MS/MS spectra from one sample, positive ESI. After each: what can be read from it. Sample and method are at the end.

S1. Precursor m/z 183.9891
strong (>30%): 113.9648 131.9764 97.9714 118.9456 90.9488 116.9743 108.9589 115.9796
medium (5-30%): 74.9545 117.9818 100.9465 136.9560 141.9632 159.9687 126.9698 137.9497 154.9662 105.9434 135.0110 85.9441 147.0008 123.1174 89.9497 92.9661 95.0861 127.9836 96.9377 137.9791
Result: Likely inorganic or metal-containing ion. Retention time: 10.2 min.

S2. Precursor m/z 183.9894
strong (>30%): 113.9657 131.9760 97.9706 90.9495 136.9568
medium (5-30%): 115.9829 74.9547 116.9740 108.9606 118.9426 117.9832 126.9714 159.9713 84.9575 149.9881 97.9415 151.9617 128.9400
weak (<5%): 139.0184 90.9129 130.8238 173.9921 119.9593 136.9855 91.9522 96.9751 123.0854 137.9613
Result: Likely inorganic or metal-containing ion. Retention time: 10.0 min.

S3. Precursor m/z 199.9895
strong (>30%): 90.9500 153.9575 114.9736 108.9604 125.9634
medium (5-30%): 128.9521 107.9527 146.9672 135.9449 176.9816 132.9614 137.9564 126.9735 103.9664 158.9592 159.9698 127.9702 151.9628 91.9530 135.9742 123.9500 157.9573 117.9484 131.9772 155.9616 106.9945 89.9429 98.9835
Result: Likely inorganic or metal-containing ion. Retention time: 10.0 min.

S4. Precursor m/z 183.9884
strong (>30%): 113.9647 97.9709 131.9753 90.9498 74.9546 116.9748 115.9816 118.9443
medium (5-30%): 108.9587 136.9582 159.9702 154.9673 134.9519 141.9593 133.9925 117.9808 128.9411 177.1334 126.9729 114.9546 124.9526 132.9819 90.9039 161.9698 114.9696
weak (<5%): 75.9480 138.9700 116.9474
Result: Likely inorganic or metal-containing ion. Retention time: 10.1 min.

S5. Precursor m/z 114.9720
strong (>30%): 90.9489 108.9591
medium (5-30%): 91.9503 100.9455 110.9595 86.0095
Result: Likely inorganic or metal-containing ion. Retention time: 10.0 min.

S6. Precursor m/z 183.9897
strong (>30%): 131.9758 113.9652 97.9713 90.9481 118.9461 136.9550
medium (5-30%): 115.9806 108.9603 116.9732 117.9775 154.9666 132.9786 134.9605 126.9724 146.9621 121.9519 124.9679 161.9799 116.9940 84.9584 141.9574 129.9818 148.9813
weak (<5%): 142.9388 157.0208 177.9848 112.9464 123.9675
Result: Likely inorganic or metal-containing ion. Retention time: 10.1 min.

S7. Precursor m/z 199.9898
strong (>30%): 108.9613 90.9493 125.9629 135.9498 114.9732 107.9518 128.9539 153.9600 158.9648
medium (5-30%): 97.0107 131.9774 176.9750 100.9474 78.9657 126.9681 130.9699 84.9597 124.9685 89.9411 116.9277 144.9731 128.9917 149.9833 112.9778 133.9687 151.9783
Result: Likely inorganic or metal-containing ion. Retention time: 10.2 min.

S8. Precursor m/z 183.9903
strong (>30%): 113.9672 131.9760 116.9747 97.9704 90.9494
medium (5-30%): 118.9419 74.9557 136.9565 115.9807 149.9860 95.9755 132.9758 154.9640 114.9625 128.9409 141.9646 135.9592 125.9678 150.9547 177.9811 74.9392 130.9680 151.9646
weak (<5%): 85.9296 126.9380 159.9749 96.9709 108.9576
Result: Likely inorganic or metal-containing ion. Retention time: 10.2 min.

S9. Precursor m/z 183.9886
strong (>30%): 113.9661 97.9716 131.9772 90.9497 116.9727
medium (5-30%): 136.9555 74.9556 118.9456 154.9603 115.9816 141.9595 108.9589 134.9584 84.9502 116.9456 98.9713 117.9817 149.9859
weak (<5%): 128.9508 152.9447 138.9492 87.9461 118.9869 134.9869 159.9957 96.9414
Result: Likely inorganic or metal-containing ion. Retention time: 10.0 min.

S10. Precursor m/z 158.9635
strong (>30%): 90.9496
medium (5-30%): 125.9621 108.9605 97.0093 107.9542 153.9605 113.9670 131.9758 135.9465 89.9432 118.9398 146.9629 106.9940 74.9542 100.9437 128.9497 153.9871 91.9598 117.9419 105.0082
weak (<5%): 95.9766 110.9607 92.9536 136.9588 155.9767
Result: Likely inorganic or metal-containing ion. Retention time: 10.2 min.

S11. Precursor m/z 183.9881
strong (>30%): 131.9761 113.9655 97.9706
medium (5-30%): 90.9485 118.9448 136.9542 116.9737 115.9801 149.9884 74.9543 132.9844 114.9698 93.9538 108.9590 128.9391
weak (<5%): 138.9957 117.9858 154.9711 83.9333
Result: Likely inorganic or metal-containing ion. Retention time: 10.0 min.

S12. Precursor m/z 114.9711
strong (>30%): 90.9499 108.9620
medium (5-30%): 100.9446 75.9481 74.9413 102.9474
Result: Likely inorganic or metal-containing ion. A better scan would help confirm this. Retention time: 9.9 min.

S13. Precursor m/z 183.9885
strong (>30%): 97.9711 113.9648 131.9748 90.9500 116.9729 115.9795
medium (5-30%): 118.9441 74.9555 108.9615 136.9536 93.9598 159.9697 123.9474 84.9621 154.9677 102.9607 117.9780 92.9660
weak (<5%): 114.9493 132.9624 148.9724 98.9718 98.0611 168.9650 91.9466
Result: Likely inorganic or metal-containing ion. Retention time: 10.1 min.

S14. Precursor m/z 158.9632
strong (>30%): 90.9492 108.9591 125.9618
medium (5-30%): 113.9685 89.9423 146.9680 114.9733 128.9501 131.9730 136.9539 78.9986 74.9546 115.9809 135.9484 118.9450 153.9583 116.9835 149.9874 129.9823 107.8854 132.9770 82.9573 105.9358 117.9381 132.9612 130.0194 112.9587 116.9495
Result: Likely inorganic or metal-containing ion. Retention time: 10.2 min.

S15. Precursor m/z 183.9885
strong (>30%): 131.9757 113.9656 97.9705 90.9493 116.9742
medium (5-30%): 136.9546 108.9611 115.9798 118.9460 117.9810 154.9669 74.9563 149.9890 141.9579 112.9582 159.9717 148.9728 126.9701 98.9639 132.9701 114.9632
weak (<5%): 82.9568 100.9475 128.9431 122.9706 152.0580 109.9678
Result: Likely inorganic or metal-containing ion. Retention time: 10.2 min.

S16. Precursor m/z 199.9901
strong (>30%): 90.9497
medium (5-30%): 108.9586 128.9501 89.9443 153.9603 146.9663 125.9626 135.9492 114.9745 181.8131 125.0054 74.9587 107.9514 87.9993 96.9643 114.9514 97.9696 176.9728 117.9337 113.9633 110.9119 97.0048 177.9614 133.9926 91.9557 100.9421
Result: Likely inorganic or metal-containing ion. A better scan would help confirm this. Retention time: 10.2 min.

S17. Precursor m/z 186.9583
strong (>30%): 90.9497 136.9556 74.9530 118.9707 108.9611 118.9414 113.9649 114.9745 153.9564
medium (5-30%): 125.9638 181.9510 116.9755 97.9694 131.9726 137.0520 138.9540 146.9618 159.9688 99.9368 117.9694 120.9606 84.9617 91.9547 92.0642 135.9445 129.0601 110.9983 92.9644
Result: Likely inorganic or metal-containing ion. Retention time: 10.2 min.

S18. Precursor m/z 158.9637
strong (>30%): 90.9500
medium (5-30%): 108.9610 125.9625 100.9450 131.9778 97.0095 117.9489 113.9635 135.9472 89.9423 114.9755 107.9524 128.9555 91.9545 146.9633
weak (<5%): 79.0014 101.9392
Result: Likely inorganic or metal-containing ion. Retention time: 10.2 min.

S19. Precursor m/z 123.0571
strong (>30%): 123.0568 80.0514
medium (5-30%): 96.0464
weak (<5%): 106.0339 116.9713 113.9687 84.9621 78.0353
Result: Mass differences fit HCN to 96.0464, HNCO to 80.0514. Retention time: 10.2 min.

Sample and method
Species: Mus musculus
Mass spectrometer: maXis
Material: heart tissue
Health: uninfected control
Title: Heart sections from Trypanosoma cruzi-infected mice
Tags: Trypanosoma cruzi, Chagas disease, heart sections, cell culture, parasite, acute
